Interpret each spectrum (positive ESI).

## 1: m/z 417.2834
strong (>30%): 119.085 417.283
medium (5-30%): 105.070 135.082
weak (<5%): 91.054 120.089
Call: Low-mass fragments fit 119.085 C9H11+, 105.070 C8H9+, 91.054 C7H7+. tR 5.8 min.

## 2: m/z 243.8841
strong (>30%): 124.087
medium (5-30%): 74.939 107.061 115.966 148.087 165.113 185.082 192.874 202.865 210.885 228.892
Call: Unassigned. tR 9.7 min.

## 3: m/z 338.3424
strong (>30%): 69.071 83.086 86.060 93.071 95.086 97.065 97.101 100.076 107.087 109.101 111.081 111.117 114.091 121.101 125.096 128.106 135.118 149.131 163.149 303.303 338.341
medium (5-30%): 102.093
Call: Fragment formulas: 135.118 C10H15+, 97.101 C7H13+, 83.086 C6H11+. Ion C22H44NO+, likely [M+H]+ of C22H43NO; structure open. (p = 0.95). tR 9.7 min.

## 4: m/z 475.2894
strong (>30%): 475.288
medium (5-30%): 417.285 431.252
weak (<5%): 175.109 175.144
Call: Ion C22H44NaO9+, likely [M+Na]+ of C22H44O9; structure open. This scan alone may not settle the call. (p = 0.75). tR 5.9 min.
Possible structures for C22H44O9 [M+Na]+ (probability): CCCCCCCCOCCOCCOCCOCCOCCOCCOCC(=O)O: 0.33; something else: 0.67

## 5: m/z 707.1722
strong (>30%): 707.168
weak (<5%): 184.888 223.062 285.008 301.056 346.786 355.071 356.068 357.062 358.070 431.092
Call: Reads as siloxane background ion. This scan alone may not settle the call. (p = 0.93). tR 9.5 min.

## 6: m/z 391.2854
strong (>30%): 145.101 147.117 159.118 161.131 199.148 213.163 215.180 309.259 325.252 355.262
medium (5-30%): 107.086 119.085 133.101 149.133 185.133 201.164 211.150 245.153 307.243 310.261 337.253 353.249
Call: Losses from the precursor: 3 H2O to 337.253. Main product ions: 325.252 C23H33O+, 309.259 C23H33+, 213.163 C16H21+, 199.148 C15H19+, 147.117 C11H15+, 145.101 C11H13+. Tentatively 12-Ketolithocholic acid, CC(CCC(=O)O)C1CCC2C3CCC4CC(O)CCC4(C)C3CC(=O)C12C (C24H38O4, [M+H]+). (p = 0.55). tR 5.7 min.
Possible structures for C24H38O4 [M+H]+ (probability): 12-Ketolithocholic acid, CC(CCC(=O)O)C1CCC2C3CCC4CC(O)CCC4(C)C3CC(=O)C12C: 0.55; CC(CC(O)C(=O)O)C1CCC2C3CCC4CCCCC4(C)C3CC(=O)C12C: 0.05; 7beta-Hydroxy-12-oxo-5beta-cholan-24-oic Acid, CC(CCC(=O)O)C1CCC2C3C(O)CC4CCCCC4(C)C3CC(=O)C12C: 0.04; something else: 0.36

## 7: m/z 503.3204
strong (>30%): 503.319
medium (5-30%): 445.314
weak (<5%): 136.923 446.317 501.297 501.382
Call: Ion C24H48NaO9+, likely [M+Na]+ of C24H48O9; structure open. This scan alone may not settle the call. (p = 0.74). tR 6.6 min.
Possible structures for C24H48O9 [M+Na]+ (probability): CCCCCCCCCCOCCOCCOCCOCCOCCOCCOCC(=O)O: 0.33; something else: 0.67

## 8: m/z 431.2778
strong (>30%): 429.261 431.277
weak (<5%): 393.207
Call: The ion is C24H40NaO5+. This scan alone may not settle the call. tR 5.2 min.

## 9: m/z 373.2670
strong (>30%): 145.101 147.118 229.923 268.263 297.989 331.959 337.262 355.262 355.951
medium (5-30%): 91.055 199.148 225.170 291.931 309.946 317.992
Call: Low-mass fragments fit 145.101 C11H13+, 91.055 C7H7+. tR 5.8 min.

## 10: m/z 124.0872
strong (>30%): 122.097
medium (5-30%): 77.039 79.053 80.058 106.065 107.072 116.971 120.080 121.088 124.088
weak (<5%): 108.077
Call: Best ion formula, uncertain: C6H10N3+. This spectrum alone may not be enough to confirm it. Some main peaks are unassigned, so the spectrum may be mixed. tR 9.8 min.

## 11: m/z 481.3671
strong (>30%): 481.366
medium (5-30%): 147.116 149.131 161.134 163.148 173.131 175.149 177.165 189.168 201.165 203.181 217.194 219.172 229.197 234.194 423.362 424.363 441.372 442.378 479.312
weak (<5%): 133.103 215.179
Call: Ion C30H50NaO3+, likely [M+Na]+ of C30H50O3; structure open. This scan alone may not settle the call. (p = 0.77). tR 7.2 min.

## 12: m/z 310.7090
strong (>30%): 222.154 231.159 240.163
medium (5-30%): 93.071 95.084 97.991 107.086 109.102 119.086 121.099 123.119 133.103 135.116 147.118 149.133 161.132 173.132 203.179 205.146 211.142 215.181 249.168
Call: Low-mass fragments fit 109.102 C8H13+, 107.086 C8H11+. tR 7.3 min.

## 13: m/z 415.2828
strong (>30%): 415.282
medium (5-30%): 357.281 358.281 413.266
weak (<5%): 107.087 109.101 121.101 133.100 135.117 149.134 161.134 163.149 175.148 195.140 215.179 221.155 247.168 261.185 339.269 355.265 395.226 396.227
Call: Assigned ions: 357.281 C24H37O2+, 135.117 C10H15+. The ion is C24H40NaO4+. tR 6.0 min.

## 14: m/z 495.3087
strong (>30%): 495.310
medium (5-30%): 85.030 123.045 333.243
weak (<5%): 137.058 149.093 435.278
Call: Ion C29H44NaO5+, likely [M+Na]+ of C29H44O5; structure open. This ion alone may not settle the call. (p = 0.78). tR 5.5 min.

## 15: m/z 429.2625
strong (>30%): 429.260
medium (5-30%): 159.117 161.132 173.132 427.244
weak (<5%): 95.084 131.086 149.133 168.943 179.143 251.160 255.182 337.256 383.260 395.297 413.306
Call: Best ion formula, uncertain: C24H38NaO5+. This scan alone may not settle the call. tR 4.9 min.

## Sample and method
Species: Mus musculus
Mass spectrometer: maXis
Material: feces
Treatment: activating DREADD virus with C21
Genotype: TH-Cre
Time: day 1 of C21
